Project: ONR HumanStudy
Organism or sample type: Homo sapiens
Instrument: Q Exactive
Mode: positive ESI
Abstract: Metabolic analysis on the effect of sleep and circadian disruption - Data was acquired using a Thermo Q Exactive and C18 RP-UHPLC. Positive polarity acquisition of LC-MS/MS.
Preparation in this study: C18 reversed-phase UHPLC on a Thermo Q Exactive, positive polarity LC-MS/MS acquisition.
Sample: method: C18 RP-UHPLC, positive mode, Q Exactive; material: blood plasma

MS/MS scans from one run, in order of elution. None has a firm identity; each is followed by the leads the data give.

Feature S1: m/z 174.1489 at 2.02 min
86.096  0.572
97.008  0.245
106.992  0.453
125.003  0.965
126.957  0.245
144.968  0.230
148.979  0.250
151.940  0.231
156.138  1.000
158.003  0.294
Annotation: Neutral losses: H2O to 156.138. Main product ions: 156.138 C9H18NO+, 86.096 C5H12N+. Ion formula C9H20NO2+; adduct and structure open. Some main peaks are unassigned, so the spectrum may be mixed.

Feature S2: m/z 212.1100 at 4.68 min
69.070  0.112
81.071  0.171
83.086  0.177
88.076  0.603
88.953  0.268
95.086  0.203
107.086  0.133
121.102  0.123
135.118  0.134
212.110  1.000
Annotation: Fragments with one fitting formula: 121.102 C9H13+, 107.086 C8H11+, 95.086 C7H11+, 88.076 C4H10NO+, 83.086 C6H11+, 81.071 C6H9+, 69.070 C5H9+.

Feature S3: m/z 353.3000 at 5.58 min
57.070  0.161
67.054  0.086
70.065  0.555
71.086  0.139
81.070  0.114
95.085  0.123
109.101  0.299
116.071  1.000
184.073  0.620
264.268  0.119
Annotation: Fragments with one fitting formula: 116.071 C5H10NO2+, 109.101 C8H13+, 95.085 C7H11+, 81.070 C6H9+, 71.086 C5H11+, 70.065 C4H8N+, 67.054 C5H7+, 57.070 C4H9+.
